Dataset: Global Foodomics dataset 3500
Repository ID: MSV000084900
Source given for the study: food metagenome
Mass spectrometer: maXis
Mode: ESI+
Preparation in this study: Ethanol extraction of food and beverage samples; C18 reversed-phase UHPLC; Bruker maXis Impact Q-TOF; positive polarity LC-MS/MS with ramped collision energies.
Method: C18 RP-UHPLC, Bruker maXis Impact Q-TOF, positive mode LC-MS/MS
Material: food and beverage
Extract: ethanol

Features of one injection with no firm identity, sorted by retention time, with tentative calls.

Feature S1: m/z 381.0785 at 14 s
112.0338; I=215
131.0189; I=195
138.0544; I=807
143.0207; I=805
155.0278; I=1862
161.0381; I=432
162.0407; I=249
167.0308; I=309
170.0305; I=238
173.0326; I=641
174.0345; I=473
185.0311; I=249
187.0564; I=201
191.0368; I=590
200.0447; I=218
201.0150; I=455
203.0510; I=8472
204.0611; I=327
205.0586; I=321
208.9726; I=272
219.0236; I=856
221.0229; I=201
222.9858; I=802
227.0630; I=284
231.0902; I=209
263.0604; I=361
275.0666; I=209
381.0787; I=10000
Likely formula C15H18O10 ([M+Na]+, ion C15H18NaO10+). This scan alone may not settle the call.
Peaks: 201.0150 C9H6NaO4+; 203.0510 C6H12NaO6+; 219.0236 C9H8NaO5+; 381.0787 C15H18NaO10+ (precursor)

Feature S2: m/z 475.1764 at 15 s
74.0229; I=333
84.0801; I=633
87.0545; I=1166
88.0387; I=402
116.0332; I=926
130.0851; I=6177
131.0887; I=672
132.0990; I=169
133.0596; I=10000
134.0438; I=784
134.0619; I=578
Small ions: 87.0545 C3H7N2O+, 84.0801 C5H10N+.

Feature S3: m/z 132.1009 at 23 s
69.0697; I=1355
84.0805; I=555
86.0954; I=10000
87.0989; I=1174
Likely formula C6H13NO2 ([M+H]+, ion C6H14NO2+).
Peaks: 69.0697 C5H9+ (CH5NO2 lost); 84.0805 C5H10N+ (CH4O2 lost); 86.0954 C5H12N+ (CH2O2 lost)
Structure candidates for C6H13NO2 [M+H]+, most likely first: Isoleucine, CCC(C)C(N)C(=O)O (0.18); Leucine, CC(C)CC(N)C(=O)O (0.08); Norleucine, CCCCC(N)C(=O)O (0.05); other (0.69)

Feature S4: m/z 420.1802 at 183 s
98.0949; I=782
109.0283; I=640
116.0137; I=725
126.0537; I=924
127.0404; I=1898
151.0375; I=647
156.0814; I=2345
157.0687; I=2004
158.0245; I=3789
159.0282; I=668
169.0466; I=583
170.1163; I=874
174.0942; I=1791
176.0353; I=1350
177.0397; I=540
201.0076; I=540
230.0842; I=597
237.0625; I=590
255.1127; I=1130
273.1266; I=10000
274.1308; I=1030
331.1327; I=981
Small ions: 98.0949 C6H12N+. Candidate ion formulas, none certain: C22H30NO5S+ (100% of fragment height).

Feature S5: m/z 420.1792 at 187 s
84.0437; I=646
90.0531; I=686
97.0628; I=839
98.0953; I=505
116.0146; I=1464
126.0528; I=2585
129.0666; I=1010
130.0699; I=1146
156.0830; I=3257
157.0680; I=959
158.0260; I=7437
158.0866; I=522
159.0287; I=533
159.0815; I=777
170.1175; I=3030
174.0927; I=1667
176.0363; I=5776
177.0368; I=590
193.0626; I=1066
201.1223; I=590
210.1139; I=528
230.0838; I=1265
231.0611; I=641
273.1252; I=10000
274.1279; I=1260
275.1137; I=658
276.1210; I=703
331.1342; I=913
Small ions: 98.0953 C6H12N+, 90.0531 C3H8NO2+. Candidate ion formulas, none certain: C17H30N3O7S+ (96% of fragment height).

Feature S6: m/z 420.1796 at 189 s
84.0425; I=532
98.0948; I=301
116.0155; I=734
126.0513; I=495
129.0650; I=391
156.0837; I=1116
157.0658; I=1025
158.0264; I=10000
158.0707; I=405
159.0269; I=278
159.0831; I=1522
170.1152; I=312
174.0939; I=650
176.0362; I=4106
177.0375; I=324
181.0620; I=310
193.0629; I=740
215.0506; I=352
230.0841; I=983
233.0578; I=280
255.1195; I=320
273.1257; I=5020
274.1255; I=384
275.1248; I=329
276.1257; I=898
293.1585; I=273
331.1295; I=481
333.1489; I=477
Candidate ion formulas, none certain: C17H30N3O7S+ (100% of fragment height).

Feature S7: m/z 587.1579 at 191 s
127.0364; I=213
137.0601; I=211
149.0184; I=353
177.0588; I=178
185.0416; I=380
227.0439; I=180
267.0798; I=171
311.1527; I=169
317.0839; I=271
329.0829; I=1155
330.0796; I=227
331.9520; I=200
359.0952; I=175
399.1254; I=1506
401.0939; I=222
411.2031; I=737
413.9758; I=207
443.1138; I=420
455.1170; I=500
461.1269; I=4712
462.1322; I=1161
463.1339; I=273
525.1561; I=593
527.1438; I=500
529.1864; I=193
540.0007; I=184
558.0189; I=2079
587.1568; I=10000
[M+Na]+ of C23H32O16; a weak lead is Cc1occc(=O)c1OC1OC(COC(=O)CC(C)(O)CC(=O)O)C(O)C(O)C1OC1OCC(O)(CO)C1O or something close to it. Likely class: Saccharolipids.
Peaks: 137.0601 C8H9O2+; 149.0184 C6H6NaO3+; 401.0939 C13H21O14+; 525.1561 C22H30NaO13+ (CH2O3 lost); 587.1568 C23H32NaO16+ (precursor)
Structure candidates for C23H32O16 [M+Na]+, most likely first: Cc1occc(=O)c1OC1OC(COC(=O)CC(C)(O)CC(=O)O)C(O)C(O)C1OC1OCC(O)(CO)C1O (0.65); other (0.35)

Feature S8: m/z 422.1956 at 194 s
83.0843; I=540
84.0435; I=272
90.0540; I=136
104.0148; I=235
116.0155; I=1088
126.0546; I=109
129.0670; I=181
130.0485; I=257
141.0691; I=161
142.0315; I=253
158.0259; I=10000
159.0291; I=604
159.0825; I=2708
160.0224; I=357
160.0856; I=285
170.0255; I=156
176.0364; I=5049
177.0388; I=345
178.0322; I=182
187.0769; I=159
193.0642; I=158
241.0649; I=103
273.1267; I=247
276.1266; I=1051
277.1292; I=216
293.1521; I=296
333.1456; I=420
Likely formula C17H31N3O7S ([M+H]+, ion C17H32N3O7S+).
Peaks: 83.0843 C6H11+; 116.0155 C4H6NOS+; 158.0259 C6H8NO2S+; 159.0825 C8H15OS+; 176.0364 C6H10NO3S+; 333.1456 C14H25N2O5S+ (C3H7NO2 lost)

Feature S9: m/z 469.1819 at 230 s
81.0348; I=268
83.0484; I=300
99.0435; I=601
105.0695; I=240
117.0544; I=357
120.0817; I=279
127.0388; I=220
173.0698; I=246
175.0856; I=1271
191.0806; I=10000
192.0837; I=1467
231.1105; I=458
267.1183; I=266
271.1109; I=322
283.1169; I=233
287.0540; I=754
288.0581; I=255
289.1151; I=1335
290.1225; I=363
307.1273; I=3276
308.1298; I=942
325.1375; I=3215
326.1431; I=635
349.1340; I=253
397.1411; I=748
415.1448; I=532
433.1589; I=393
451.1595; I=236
Ion formula probably C21H29N2O10+.
Peaks: 99.0435 C5H7O2+; 175.0856 C10H11N2O+; 191.0806 C10H11N2O2+; 231.1105 C13H15N2O2+; 289.1151 C15H17N2O4+; 307.1273 C15H19N2O5+; 397.1411 C21H21N2O6+ (H8O4 lost); 415.1448 C21H23N2O7+ (3 H2O lost)

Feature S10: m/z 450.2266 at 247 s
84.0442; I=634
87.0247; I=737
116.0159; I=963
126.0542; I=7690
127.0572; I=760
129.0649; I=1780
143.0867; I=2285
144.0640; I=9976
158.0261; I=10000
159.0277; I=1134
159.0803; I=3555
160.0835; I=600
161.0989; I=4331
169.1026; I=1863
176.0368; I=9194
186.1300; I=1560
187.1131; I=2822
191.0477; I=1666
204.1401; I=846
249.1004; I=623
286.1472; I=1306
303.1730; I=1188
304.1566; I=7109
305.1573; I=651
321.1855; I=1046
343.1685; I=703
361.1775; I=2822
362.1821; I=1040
Likely formula C19H35N3O7S ([M+H]+, ion C19H36N3O7S+).
Peaks: 84.0442 C4H6NO+; 87.0247 C4H7S+; 116.0159 C4H6NOS+; 126.0542 C6H8NO2+; 129.0649 C5H9N2O2+; 143.0867 C8H15S+; 144.0640 C6H10NO3+; 158.0261 C6H8NO2S+; 159.0803 C11H11O+; 161.0989 C8H17OS+; 169.1026 C10H17S+; 176.0368 C6H10NO3S+; 186.1300 C10H20NS+; 187.1131 C10H19OS+; 204.1401 C10H22NOS+; 303.1730 C14H27N2O3S+; 304.1566 C14H26NO4S+; 361.1775 C16H29N2O5S+ (C3H7NO2 lost)

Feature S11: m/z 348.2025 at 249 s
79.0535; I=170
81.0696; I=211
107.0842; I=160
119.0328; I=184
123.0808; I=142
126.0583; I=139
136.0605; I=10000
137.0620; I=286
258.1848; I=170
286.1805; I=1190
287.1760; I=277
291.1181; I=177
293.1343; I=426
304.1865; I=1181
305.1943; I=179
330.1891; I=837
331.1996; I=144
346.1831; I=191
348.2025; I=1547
Likely formula C17H25N5O3 ([M+H]+, ion C17H26N5O3+).
Peaks: 136.0605 C5H6N5+; 330.1891 C17H24N5O2+ (H2O lost); 348.2025 C17H26N5O3+ (precursor)
Structure candidates for C17H25N5O3 [M+H]+, most likely first: O=C(O)CCCCCCCCCCC(=O)Nc1ncnc2nc[nH]c12 (in silico) (0.16); other (0.84)

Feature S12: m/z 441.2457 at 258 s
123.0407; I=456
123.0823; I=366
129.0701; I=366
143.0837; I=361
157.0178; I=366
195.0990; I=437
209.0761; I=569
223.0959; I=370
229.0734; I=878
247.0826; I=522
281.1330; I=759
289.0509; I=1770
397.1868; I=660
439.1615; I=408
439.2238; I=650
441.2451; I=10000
Ion formula C21H38NaO8+; adduct and structure open. This scan alone may not settle the call.

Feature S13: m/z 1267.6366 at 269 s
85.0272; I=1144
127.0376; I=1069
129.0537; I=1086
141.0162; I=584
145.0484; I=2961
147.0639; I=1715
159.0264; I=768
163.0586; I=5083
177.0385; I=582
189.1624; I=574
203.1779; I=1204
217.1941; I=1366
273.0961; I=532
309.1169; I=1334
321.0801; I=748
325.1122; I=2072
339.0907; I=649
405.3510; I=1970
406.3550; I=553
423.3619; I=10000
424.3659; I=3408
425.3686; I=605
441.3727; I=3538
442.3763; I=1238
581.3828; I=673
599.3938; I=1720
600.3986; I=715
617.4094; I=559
[M+H]+ of C60H98O28; a weak lead is CC1OC(OC2C(OC3C(OC4CCC5(C)C(CCC6(C)C5CC=C5C7CC(C)(C)CC(OC8OC(CO)C(O)C(O)C8OC8OC(CO)C(O)C(O)C8O)C7(C)CCC56C)C4(C)CO)OC(C(=O)O)C(O)C3O)OC(CO)C(O)C2O)C(O)C(O)C1O or something close to it. Likely class: Prenol lipids.
Peaks: 85.0272 C4H5O2+; 127.0376 C6H7O3+; 129.0537 C6H9O3+; 141.0162 C6H5O4+; 145.0484 C6H9O4+; 147.0639 C6H11O4+; 159.0264 C6H7O5+; 163.0586 C6H11O5+; 177.0385 C6H9O6+; 189.1624 C14H21+; 203.1779 C15H23+; 217.1941 C16H25+; 273.0961 C12H17O7+; 309.1169 C12H21O9+; 321.0801 C12H17O10+; 325.1122 C12H21O10+; 339.0907 C12H19O11+; 423.3619 C30H47O+; 441.3727 C30H49O2+

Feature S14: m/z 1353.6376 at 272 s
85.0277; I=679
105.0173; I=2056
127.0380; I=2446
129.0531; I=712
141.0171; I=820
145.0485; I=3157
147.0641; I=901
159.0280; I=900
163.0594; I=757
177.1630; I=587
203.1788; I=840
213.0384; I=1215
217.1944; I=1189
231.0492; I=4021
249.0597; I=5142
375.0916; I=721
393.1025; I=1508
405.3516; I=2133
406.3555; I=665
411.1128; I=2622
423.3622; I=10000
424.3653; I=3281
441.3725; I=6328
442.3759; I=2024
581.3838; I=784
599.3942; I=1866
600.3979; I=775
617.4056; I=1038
Ion formula probably C63H101O31+. Likely class: Prenol lipids.
Peaks: 85.0277 C4H5O2+; 105.0173 C3H5O4+; 127.0380 C6H7O3+; 129.0531 C6H9O3+; 141.0171 C6H5O4+; 145.0485 C6H9O4+; 147.0641 C6H11O4+; 159.0280 C6H7O5+; 163.0594 C6H11O5+; 177.1630 C13H21+; 203.1788 C15H23+; 213.0384 C9H9O6+; 217.1944 C16H25+; 231.0492 C9H11O7+; 249.0597 C9H13O8+; 375.0916 C15H19O11+; 393.1025 C15H21O12+; 423.3622 C30H47O+; 441.3725 C30H49O2+

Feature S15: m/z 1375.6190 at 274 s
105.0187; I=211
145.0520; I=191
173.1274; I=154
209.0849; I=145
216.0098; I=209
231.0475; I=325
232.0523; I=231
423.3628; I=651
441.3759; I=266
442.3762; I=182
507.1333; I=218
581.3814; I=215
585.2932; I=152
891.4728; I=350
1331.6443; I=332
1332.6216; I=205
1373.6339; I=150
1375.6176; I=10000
Likely formula C63H100O31 ([M+Na]+, ion C63H100NaO31+). Likely class: Prenol lipids. This ion alone may not settle the call.
Peaks: 105.0187 C3H5O4+; 423.3628 C30H47O+; 1375.6176 C63H100NaO31+ (precursor)

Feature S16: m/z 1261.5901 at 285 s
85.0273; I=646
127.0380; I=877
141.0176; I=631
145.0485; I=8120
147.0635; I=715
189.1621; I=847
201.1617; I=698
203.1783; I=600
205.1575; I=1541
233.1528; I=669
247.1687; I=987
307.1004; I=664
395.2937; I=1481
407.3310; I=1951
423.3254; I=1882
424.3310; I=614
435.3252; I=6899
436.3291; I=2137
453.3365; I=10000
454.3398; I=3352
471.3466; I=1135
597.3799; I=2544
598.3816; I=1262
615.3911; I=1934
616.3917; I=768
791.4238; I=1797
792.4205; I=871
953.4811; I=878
[M+H-2H2O]+ of C60H96O30; a weak lead is Ladyginoside D, CC1(C)CCC2(C(=O)OC3OC(COC4OC(CO)C(OC5OC(CO)C(O)C(O)C5O)C(O)C4O)C(O)C(O)C3O)CCC3(C)C(=CCC4C5(C)CCC(OC6OC(C(=O)O)C(OC7OC(CO)C(O)C(O)C7O)C(O)C6O)C(C)(CO)C5CCC43C)C2C1 or something close to it.
Peaks: 85.0273 C4H5O2+; 127.0380 C6H7O3+; 141.0176 C6H5O4+; 145.0485 C6H9O4+; 147.0635 C6H11O4+; 189.1621 C14H21+; 201.1617 C15H21+; 203.1783 C15H23+; 205.1575 C14H21O+; 233.1528 C15H21O2+; 247.1687 C16H23O2+; 307.1004 C12H19O9+; 471.3466 C30H47O4+

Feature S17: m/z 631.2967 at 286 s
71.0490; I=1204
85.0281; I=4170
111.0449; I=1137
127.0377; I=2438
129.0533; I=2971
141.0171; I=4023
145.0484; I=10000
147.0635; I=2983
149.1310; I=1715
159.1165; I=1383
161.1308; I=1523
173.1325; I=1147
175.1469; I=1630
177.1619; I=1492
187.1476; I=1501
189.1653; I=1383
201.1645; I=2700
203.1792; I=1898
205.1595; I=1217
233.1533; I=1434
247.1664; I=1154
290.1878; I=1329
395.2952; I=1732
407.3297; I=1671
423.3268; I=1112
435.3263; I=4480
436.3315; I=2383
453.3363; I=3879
Small ions: 111.0449 C6H7O2+.

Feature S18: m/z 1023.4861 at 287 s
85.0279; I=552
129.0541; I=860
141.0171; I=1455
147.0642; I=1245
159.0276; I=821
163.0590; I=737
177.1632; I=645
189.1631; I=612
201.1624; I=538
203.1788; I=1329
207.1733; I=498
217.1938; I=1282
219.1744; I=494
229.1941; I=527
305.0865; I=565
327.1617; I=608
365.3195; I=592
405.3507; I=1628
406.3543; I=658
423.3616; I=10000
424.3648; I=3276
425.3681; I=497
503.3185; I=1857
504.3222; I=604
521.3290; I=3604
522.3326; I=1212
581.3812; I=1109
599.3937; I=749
Likely formula C48H78O21S ([M+H]+, ion C48H79O21S+).
Peaks: 85.0279 C4H5O2+; 129.0541 C6H9O3+; 141.0171 C6H5O4+; 147.0642 C6H11O4+; 159.0276 C6H7O5+; 163.0590 C6H11O5+; 177.1632 C13H21+; 189.1631 C14H21+; 201.1624 C15H21+; 207.1733 C14H23O+; 217.1938 C16H25+

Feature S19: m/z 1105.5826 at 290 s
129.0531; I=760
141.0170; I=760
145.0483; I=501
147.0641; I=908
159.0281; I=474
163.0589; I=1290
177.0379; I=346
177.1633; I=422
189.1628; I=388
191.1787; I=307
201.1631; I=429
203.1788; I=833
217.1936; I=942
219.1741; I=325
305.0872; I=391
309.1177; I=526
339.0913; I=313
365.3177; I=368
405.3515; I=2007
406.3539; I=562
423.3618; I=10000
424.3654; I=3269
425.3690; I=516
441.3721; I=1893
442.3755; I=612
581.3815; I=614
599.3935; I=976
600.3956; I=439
[M+H]+ of C54H88O23; a weak lead is CC1OC(OC2C(OC3C(OC4C(OC5CCC6(C)C(CCC7(C)C6CC=C6C8CC(C)(C)CC(O)C8(C)CCC67C)C5(C)CO)OC(C(=O)O)C(O)C4O)OC(CO)C(O)C3O)OC(CO)C(O)C2O)C(O)C(O)C1O or something close to it. Likely class: Prenol lipids.
Peaks: 129.0531 C6H9O3+; 141.0170 C6H5O4+; 145.0483 C6H9O4+; 147.0641 C6H11O4+; 159.0281 C6H7O5+; 163.0589 C6H11O5+; 177.1633 C13H21+; 201.1631 C15H21+; 203.1788 C15H23+; 217.1936 C16H25+; 309.1177 C12H21O9+; 423.3618 C30H47O+; 441.3721 C30H49O2+
Structure candidates for C54H88O23 [M+H]+, most likely first: Primulic acid, CC1OC(OC2C(OC3CCC4(C)C(CCC5(C)C4CC=C4C6CC(C)(C)CCC6(CO)C(O)CC45C)C3(C)C)OC(C(=O)O)C(OC3OC(COC4OC(CO)C(O)C(O)C4O)C(O)C(O)C3O)C2O)C(O)C(O)C1O (0.09); CC1OC(OC2C(OC3OC(CO)C(O)C(O)C3OC3OC(CO)C(O)C(O)C3O)OC(C(=O)OC3CCC4(C)C(CCC5(C)C4CC=C4C6CC(C)(C)CCC6(CO)C(O)CC45C)C3(C)C)C(O)C2O)C(O)C(O)C1O (0.07); CC1OC(OC2C(OC3C(OC4C(OC5CCC6(C)C(CCC7(C)C6CC=C6C8CC(C)(C)CC(O)C8(C)CCC67C)C5(C)CO)OC(C(=O)O)C(O)C4O)OC(CO)C(O)C3O)OC(CO)C(O)C2O)C(O)C(O)C1O (0.05); Comploside II, CC1OC(OC2C(OC3C(OC4CCC5(C)C(CCC6(C)C5CC=C5C7CC(C)(C)CC(OC8OC(CO)C(O)C(O)C8O)C7(C)CCC56C)C4(C)CO)OC(C(=O)O)C(O)C3O)OC(CO)C(O)C2O)C(O)C(O)C1O (0.05); other (0.74)
